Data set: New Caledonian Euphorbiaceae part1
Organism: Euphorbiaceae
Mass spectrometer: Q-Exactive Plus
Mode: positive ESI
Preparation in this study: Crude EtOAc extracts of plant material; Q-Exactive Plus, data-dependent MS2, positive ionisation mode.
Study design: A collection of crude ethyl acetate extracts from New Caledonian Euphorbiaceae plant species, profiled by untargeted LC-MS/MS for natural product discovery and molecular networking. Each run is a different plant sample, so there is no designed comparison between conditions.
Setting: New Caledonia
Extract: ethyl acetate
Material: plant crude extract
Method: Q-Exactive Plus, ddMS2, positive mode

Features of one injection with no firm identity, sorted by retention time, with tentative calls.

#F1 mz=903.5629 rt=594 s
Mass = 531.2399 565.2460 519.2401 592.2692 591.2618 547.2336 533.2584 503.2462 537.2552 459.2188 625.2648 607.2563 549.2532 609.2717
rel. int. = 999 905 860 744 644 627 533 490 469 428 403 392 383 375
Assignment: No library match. No confident formula.

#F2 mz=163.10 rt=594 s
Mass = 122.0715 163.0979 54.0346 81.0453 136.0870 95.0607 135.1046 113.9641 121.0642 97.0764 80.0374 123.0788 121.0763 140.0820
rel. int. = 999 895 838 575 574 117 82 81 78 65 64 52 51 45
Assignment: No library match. No confident formula. Fragments with one fitting formula: 122.0715 C6H8N3+, 121.0763 C7H9N2+, 95.0607 C5H7N2+, 81.0453 C4H5N2+.

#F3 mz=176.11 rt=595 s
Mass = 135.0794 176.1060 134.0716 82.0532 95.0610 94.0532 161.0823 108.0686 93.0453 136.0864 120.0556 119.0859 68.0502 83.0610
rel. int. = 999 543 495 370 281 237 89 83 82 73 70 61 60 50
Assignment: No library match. No confident formula.

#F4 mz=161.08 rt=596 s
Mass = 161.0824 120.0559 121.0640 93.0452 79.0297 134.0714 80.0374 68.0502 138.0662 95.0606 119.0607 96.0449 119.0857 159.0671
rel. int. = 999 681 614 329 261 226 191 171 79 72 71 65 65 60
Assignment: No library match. No confident formula. Fragments with one fitting formula: 96.0449 C5H6NO+, 95.0606 C5H7N2+, 93.0452 C5H5N2+, 79.0297 C4H3N2+.

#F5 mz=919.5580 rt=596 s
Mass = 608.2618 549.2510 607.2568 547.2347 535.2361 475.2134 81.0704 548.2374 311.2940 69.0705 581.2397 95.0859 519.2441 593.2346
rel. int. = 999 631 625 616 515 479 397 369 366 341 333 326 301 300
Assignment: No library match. No confident formula. Fragments with one fitting formula: 95.0859 C7H11+, 81.0704 C6H9+, 69.0705 C5H9+.

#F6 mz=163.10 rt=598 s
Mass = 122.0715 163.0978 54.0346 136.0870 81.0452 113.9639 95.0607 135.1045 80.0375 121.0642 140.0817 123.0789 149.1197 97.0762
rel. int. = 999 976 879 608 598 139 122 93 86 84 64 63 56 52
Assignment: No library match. No confident formula. Fragments with one fitting formula: 122.0715 C6H8N3+, 95.0607 C5H7N2+, 81.0452 C4H5N2+.

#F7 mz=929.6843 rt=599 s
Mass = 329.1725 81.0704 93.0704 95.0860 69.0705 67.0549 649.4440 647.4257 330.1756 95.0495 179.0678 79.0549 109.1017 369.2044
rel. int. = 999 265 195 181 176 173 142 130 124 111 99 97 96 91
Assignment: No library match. No confident formula. Fragments with one fitting formula: 109.1017 C8H13+, 95.0860 C7H11+, 95.0495 C6H7O+, 93.0704 C7H9+, 81.0704 C6H9+.

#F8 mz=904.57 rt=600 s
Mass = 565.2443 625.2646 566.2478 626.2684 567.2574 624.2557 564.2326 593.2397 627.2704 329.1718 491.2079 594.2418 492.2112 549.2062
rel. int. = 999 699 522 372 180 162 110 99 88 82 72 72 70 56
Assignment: Ion formula probably C55H75N4O7+. What was isolated is the M+1 isotope of that ion. Confidence 0.61.

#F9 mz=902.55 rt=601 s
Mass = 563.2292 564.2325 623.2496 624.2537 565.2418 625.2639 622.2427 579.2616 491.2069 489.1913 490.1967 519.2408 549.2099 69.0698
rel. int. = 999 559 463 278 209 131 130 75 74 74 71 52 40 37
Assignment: Ion formula probably C55H73N4O7+. What was isolated is the M+1 isotope of that ion. Confidence 0.63.

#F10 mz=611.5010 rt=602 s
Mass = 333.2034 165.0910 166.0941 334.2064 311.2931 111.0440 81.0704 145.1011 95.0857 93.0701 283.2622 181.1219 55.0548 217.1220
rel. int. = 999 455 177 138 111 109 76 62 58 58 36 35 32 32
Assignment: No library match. No confident formula. Fragments with one fitting formula: 145.1011 C11H13+, 111.0440 C6H7O2+, 95.0857 C7H11+, 93.0701 C7H9+, 81.0704 C6H9+.

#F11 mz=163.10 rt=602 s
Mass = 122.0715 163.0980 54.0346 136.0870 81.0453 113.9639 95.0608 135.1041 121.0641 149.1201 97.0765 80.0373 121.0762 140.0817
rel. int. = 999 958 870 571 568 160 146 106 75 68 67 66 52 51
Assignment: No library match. No confident formula. Fragments with one fitting formula: 122.0715 C6H8N3+, 95.0608 C5H7N2+, 81.0453 C4H5N2+.

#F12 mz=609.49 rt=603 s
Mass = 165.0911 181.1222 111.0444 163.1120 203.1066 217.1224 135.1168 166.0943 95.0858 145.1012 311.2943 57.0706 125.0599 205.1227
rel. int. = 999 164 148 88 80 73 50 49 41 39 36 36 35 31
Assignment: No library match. No confident formula. Fragments with one fitting formula: 163.1120 C11H15O+, 111.0444 C6H7O2+.

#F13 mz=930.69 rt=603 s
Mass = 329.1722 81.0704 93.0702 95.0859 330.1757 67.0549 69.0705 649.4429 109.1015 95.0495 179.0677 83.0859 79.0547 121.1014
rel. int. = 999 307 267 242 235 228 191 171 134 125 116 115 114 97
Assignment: Ion formula probably C57H94NaO8+.

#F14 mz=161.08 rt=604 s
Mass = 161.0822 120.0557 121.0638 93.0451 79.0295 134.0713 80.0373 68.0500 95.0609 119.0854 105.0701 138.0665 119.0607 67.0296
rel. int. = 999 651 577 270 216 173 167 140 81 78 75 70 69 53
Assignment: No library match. No confident formula. Fragments with one fitting formula: 95.0609 C5H7N2+, 93.0451 C5H5N2+, 79.0295 C4H3N2+, 68.0500 C4H6N+, 67.0296 C3H3N2+.

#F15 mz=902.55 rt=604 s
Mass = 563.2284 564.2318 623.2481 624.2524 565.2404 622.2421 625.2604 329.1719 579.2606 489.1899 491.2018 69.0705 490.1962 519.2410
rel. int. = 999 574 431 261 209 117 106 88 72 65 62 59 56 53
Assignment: Ion formula probably C55H73N4O7+. What was isolated is the M+1 isotope of that ion.
